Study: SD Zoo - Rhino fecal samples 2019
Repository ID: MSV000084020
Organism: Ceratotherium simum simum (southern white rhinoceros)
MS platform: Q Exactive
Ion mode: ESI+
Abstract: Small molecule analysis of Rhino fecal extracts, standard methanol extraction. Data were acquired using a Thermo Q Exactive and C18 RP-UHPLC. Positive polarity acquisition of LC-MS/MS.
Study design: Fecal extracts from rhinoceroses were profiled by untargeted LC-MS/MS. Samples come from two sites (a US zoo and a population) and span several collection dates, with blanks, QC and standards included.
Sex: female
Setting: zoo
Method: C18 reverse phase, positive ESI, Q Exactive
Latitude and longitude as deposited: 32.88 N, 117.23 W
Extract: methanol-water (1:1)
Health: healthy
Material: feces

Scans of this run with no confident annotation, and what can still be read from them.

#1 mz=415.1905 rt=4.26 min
{{"mz": 107.049, "i": 87} "C7H7O+",{"mz": 132.012, "i": 235},{"mz": 133.065, "i": 1000} "C9H9O+",{"mz": 145.065, "i": 292} "C10H9O+",{"mz": 147.080, "i": 84} "C10H11O+",{"mz": 171.081, "i": 76} "C12H11O+",{"mz": 185.096, "i": 83} "C13H13O+",{"mz": 189.091, "i": 185} "C12H13O2+",{"mz": 277.124, "i": 114},{"mz": 303.139, "i": 82},{"mz": 321.150, "i": 227},{"mz": 342.174, "i": 117},{"mz": 343.179, "i": 86},{"mz": 415.191, "i": 214} "C27H27O4+ (precursor)"}
Call: Best ion formula, uncertain: C27H27O4+. This ion alone may not settle the call. Confidence 0.86.

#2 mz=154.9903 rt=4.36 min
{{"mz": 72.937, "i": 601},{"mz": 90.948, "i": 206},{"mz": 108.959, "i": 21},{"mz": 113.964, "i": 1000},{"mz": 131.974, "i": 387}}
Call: Likely inorganic or metal-containing ion. Confidence 0.80.

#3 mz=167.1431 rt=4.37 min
{{"mz": 55.055, "i": 73} "C4H7+",{"mz": 69.070, "i": 147} "C5H9+ (loss of C6H10O)",{"mz": 81.070, "i": 131} "C6H9+ (loss of C5H10O)",{"mz": 83.086, "i": 140} "C6H11+ (loss of C5H8O)",{"mz": 84.960, "i": 1000},{"mz": 93.070, "i": 135} "C7H9+ (loss of C4H10O)",{"mz": 95.086, "i": 117} "C7H11+ (loss of C4H8O)",{"mz": 102.970, "i": 126},{"mz": 107.085, "i": 133} "C8H11+ (loss of C3H8O)",{"mz": 109.101, "i": 56} "C8H13+ (loss of C3H6O)",{"mz": 111.081, "i": 73} "C7H11O+ (loss of C4H8)",{"mz": 121.101, "i": 105} "C9H13+ (loss of C2H6O)",{"mz": 149.132, "i": 288} "C11H17+ (loss of H2O)",{"mz": 167.143, "i": 281} "C11H19O+ (precursor)"}
Call: The ion is C11H19O+. Confidence 1.00.

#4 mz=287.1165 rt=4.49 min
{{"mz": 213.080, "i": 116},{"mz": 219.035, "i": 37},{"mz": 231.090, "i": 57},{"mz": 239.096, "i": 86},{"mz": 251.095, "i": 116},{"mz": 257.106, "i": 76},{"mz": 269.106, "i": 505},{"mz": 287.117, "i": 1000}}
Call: Likely metal adduct ion. Confidence 0.66.

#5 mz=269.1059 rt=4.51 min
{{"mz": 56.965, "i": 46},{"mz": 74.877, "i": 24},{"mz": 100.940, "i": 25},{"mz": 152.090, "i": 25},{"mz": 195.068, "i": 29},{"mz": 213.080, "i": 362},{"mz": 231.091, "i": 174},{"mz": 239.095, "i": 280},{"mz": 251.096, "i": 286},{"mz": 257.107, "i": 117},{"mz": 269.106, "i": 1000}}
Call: Likely metal adduct ion. Confidence 0.94.

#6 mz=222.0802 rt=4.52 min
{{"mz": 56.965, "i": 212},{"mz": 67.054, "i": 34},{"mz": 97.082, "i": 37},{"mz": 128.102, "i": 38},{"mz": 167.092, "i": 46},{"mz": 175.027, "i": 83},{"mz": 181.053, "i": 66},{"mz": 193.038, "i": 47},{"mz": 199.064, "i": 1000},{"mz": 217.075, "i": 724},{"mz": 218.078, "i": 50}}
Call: Probably not a sample metabolite as such: calcium adduct ion, CaC10H16NO2+. Confidence 0.53.

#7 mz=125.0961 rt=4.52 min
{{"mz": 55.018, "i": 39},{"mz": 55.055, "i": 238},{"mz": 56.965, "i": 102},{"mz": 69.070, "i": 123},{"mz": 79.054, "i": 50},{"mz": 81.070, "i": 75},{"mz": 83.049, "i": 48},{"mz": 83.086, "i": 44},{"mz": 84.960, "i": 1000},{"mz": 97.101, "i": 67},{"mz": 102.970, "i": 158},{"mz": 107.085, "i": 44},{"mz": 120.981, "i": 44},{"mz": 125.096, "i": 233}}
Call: Likely formula C8H12O ([M+H]+, ion C8H13O+). Some main peaks are unassigned, so the spectrum may be mixed.

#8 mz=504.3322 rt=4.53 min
{{"mz": 55.055, "i": 34} "C4H7+",{"mz": 56.995, "i": 21},{"mz": 75.983, "i": 19},{"mz": 101.060, "i": 48} "C5H9O2+",{"mz": 275.123, "i": 30},{"mz": 339.885, "i": 18},{"mz": 340.703, "i": 18},{"mz": 368.260, "i": 65},{"mz": 386.269, "i": 126} "C24H36NO3+",{"mz": 387.276, "i": 23},{"mz": 404.279, "i": 107} "C24H38NO4+",{"mz": 406.264, "i": 22},{"mz": 407.735, "i": 22},{"mz": 504.332, "i": 1000} "C29H46NO6+ (precursor)"}
Call: Likely formula C29H45NO6 ([M+H]+, ion C29H46NO6+). Confidence 0.74.

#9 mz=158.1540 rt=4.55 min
{{"mz": 55.935, "i": 15},{"mz": 57.070, "i": 106} "C4H9+",{"mz": 90.977, "i": 23},{"mz": 102.091, "i": 456} "C5H12NO+ (loss of C4H8)",{"mz": 116.107, "i": 21} "C6H14NO+ (loss of C3H6)",{"mz": 117.070, "i": 39},{"mz": 117.960, "i": 17},{"mz": 120.993, "i": 11},{"mz": 128.951, "i": 22},{"mz": 131.085, "i": 42},{"mz": 135.946, "i": 15},{"mz": 146.961, "i": 20},{"mz": 158.154, "i": 1000} "C9H20NO+ (precursor)"}
Call: Likely formula C9H19NO ([M+H]+, ion C9H20NO+). This scan alone may not settle the call. Confidence 0.92.
Ranked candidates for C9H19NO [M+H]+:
  0.04 3-methyl-N-(2-methylpropyl)butanamide, CC(C)CNC(=O)CC(C)C
  0.04 N,N-dibutylformamide, CCCCN(C=O)CCCC
  0.04 N-(2-methylpropyl)pentanamide, CCCCC(=O)NCC(C)C
  0.88 none of these

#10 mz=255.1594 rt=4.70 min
{{"mz": 57.070, "i": 139} "C4H9+",{"mz": 84.960, "i": 68},{"mz": 95.086, "i": 90} "C7H11+",{"mz": 109.101, "i": 199} "C8H13+",{"mz": 125.096, "i": 104} "C8H13O+",{"mz": 139.075, "i": 182} "C8H11O2+",{"mz": 149.133, "i": 166} "C11H17+",{"mz": 151.148, "i": 99} "C11H19+",{"mz": 167.143, "i": 132} "C11H19O+ (loss of C3H4O3)",{"mz": 195.138, "i": 1000} "C12H19O2+ (loss of C2H4O2)",{"mz": 196.141, "i": 96},{"mz": 204.934, "i": 56},{"mz": 214.916, "i": 76},{"mz": 232.929, "i": 146}}
Call: Likely formula C14H22O4 ([M+H]+, ion C14H23O4+). Confidence 0.89.

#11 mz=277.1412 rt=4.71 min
{{"mz": 67.055, "i": 81} "C5H7+",{"mz": 69.070, "i": 67} "C5H9+",{"mz": 72.029, "i": 58},{"mz": 79.054, "i": 60} "C6H7+",{"mz": 81.070, "i": 172} "C6H9+",{"mz": 84.989, "i": 61} "CH2NaO3+",{"mz": 93.070, "i": 141} "C7H9+",{"mz": 107.086, "i": 87} "C8H11+",{"mz": 121.101, "i": 88} "C9H13+",{"mz": 135.117, "i": 112} "C10H15+",{"mz": 137.060, "i": 201} "C8H9O2+",{"mz": 149.097, "i": 70} "C10H13O+",{"mz": 149.133, "i": 80} "C11H17+",{"mz": 277.141, "i": 1000} "C14H22NaO4+ (precursor)"}
Call: Likely formula C14H22O4 ([M+Na]+, ion C14H22NaO4+). This ion alone may not settle the call. Confidence 0.85.

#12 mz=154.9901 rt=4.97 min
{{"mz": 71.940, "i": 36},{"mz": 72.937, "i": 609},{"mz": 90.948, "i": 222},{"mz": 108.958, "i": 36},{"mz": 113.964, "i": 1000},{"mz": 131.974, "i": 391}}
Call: Likely inorganic or metal-containing ion. Confidence 0.80.

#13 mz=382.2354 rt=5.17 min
{{"mz": 55.055, "i": 89} "C4H7+",{"mz": 84.081, "i": 129} "C5H10N+",{"mz": 88.981, "i": 53},{"mz": 95.086, "i": 56} "C7H11+",{"mz": 109.101, "i": 60} "C8H13+",{"mz": 149.914, "i": 56},{"mz": 171.169, "i": 55},{"mz": 210.222, "i": 1000} "C14H28N+",{"mz": 211.225, "i": 91},{"mz": 228.233, "i": 431} "C14H30NO+",{"mz": 272.885, "i": 65},{"mz": 335.036, "i": 62},{"mz": 364.223, "i": 95},{"mz": 382.237, "i": 136} "C17H37NO6P+ (precursor)"}
Call: Best ion formula, uncertain: C17H37NO6P+. Confidence 0.66.

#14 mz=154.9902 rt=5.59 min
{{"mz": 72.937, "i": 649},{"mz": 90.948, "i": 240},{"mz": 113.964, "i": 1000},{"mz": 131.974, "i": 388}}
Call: Likely inorganic or metal-containing ion. Confidence 0.80.

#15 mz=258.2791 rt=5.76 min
{{"mz": 57.070, "i": 162} "C4H9+",{"mz": 71.086, "i": 91} "C5H11+",{"mz": 76.040, "i": 180},{"mz": 83.086, "i": 66} "C6H11+",{"mz": 85.101, "i": 59} "C6H13+",{"mz": 258.279, "i": 1000} "C16H36NO+ (precursor)"}
Call: The ion is C16H36NO+. Confidence 0.90.

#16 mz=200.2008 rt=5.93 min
{{"mz": 57.070, "i": 58} "C4H9+",{"mz": 64.978, "i": 160},{"mz": 88.076, "i": 211} "C4H10NO+",{"mz": 89.111, "i": 45},{"mz": 102.075, "i": 50},{"mz": 102.091, "i": 151} "C5H12NO+ (loss of C7H14)",{"mz": 130.090, "i": 43},{"mz": 200.201, "i": 1000} "C12H26NO+ (precursor)"}
Call: [M+H]+ of C12H25NO; probably Dodecanamide, CCCCCCCCCCCC(N)=O or a near isomer. Confidence 0.78.
Ranked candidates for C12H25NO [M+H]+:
  0.78 Dodecanamide, CCCCCCCCCCCC(N)=O
  0.22 none of these

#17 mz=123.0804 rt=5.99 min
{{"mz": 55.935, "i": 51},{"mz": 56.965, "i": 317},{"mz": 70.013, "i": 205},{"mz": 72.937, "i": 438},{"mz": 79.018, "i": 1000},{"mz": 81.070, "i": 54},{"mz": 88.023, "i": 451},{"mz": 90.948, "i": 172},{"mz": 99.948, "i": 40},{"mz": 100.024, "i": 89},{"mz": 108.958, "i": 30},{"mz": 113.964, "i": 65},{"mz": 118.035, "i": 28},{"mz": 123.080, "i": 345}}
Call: Likely formula C8H10O ([M+H]+, ion C8H11O+). Some main peaks are unassigned, so the spectrum may be mixed.

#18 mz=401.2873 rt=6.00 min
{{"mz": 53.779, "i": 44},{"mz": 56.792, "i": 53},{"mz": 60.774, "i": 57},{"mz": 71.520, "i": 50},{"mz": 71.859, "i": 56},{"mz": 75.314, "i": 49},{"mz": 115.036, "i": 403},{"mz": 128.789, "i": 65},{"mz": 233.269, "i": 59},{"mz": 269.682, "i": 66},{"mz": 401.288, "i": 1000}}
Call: Best ion formula, uncertain: C20H42NaO6+. This scan alone may not settle the call.

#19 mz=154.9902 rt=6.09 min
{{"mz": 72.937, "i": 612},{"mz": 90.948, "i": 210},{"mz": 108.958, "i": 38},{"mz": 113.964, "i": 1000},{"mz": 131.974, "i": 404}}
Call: Likely inorganic or metal-containing ion. Confidence 0.80.

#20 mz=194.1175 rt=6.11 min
{{"mz": 55.993, "i": 14},{"mz": 58.066, "i": 180} "C3H8N+",{"mz": 64.978, "i": 23},{"mz": 84.960, "i": 55},{"mz": 107.049, "i": 19},{"mz": 135.044, "i": 638} "C8H7O2+ (loss of C3H9N)",{"mz": 136.047, "i": 42},{"mz": 194.117, "i": 1000} "C11H16NO2+ (precursor)"}
Call: [M]+ of C11H16NO2; best candidate, uncertain: (4-carboxyphenyl)methyl-trimethylazanium, C[N+](C)(C)Cc1ccc(C(=O)O)cc1. Confidence 0.57.
Ranked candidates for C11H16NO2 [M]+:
  0.57 (4-carboxyphenyl)methyl-trimethylazanium, C[N+](C)(C)Cc1ccc(C(=O)O)cc1
  0.06 (3-carboxyphenyl)methyl-trimethylazanium, C[N+](C)(C)Cc1cccc(C(=O)O)c1
  0.37 none of these

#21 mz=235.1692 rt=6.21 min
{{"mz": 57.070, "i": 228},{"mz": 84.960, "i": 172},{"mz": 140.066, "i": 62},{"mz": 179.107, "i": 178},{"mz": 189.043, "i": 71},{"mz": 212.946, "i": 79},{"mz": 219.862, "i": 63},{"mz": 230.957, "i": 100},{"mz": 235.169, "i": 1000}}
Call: Likely formula C15H22O2 ([M+H]+, ion C15H23O2+).

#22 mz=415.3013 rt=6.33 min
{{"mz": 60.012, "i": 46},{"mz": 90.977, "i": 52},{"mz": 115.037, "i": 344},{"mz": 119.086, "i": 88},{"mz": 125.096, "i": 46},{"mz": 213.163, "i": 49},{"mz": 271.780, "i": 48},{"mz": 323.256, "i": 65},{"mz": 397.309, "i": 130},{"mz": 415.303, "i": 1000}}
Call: Low-mass fragments fit 125.096 C8H13O+, 119.086 C9H11+. No confident formula. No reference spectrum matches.

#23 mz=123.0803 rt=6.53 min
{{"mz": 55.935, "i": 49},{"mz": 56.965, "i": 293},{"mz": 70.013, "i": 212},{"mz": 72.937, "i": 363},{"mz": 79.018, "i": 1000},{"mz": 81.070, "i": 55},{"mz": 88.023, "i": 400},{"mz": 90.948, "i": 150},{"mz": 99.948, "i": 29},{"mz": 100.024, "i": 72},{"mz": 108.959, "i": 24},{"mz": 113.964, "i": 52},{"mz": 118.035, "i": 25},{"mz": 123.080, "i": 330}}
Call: Likely formula C8H10O ([M+H]+, ion C8H11O+). Some main peaks are unassigned, so the spectrum may be mixed.

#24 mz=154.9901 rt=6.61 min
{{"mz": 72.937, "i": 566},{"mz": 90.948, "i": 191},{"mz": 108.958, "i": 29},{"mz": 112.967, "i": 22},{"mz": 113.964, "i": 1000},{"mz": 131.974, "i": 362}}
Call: Likely inorganic or metal-containing ion. Confidence 0.80.

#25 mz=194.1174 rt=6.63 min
{{"mz": 58.066, "i": 204} "C3H8N+",{"mz": 64.978, "i": 38},{"mz": 68.967, "i": 13},{"mz": 84.960, "i": 43},{"mz": 107.050, "i": 18},{"mz": 135.044, "i": 630} "C8H7O2+ (loss of C3H9N)",{"mz": 136.048, "i": 35},{"mz": 169.133, "i": 15},{"mz": 194.117, "i": 1000} "C11H16NO2+ (precursor)"}
Call: [M]+ of C11H16NO2; best candidate, uncertain: (4-carboxyphenyl)methyl-trimethylazanium, C[N+](C)(C)Cc1ccc(C(=O)O)cc1. Confidence 0.57.
Ranked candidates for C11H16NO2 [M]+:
  0.57 (4-carboxyphenyl)methyl-trimethylazanium, C[N+](C)(C)Cc1ccc(C(=O)O)cc1
  0.06 (3-carboxyphenyl)methyl-trimethylazanium, C[N+](C)(C)Cc1cccc(C(=O)O)c1
  0.37 none of these

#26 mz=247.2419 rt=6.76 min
{{"mz": 79.054, "i": 168} "C6H7+",{"mz": 81.070, "i": 407} "C6H9+",{"mz": 93.070, "i": 360} "C7H9+",{"mz": 95.086, "i": 374} "C7H11+",{"mz": 107.086, "i": 351} "C8H11+",{"mz": 109.101, "i": 215} "C8H13+",{"mz": 121.101, "i": 444} "C9H13+",{"mz": 124.087, "i": 631},{"mz": 135.117, "i": 458} "C10H15+",{"mz": 149.133, "i": 371} "C11H17+ (loss of C7H14)",{"mz": 163.148, "i": 209} "C12H19+ (loss of C6H12)",{"mz": 177.163, "i": 210} "C13H21+ (loss of C5H10)",{"mz": 191.178, "i": 153},{"mz": 247.242, "i": 1000} "C18H31+ (precursor)"}
Call: The ion is C18H31+. Confidence 1.00.

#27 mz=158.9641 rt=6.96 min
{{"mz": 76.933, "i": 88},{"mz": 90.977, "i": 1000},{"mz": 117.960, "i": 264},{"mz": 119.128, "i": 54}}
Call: Likely inorganic or metal-containing ion. Confidence 0.80.

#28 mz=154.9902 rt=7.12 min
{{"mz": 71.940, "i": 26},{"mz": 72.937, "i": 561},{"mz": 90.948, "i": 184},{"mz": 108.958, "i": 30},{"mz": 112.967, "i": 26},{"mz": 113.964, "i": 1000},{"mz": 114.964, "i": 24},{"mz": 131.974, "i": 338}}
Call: Likely inorganic or metal-containing ion. Confidence 0.80.

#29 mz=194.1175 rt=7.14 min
{{"mz": 58.066, "i": 209} "C3H8N+",{"mz": 60.012, "i": 14},{"mz": 84.960, "i": 24},{"mz": 104.880, "i": 16},{"mz": 107.049, "i": 43} "C7H7O+ (loss of C4H9NO)",{"mz": 120.944, "i": 15},{"mz": 135.044, "i": 687} "C8H7O2+ (loss of C3H9N)",{"mz": 136.047, "i": 25},{"mz": 137.055, "i": 14},{"mz": 194.118, "i": 1000} "C11H16NO2+ (precursor)"}
Call: [M]+ of C11H16NO2; best candidate, uncertain: (4-carboxyphenyl)methyl-trimethylazanium, C[N+](C)(C)Cc1ccc(C(=O)O)cc1. Confidence 0.57.
Ranked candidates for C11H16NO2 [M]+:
  0.57 (4-carboxyphenyl)methyl-trimethylazanium, C[N+](C)(C)Cc1ccc(C(=O)O)cc1
  0.06 (3-carboxyphenyl)methyl-trimethylazanium, C[N+](C)(C)Cc1cccc(C(=O)O)c1
  0.37 none of these
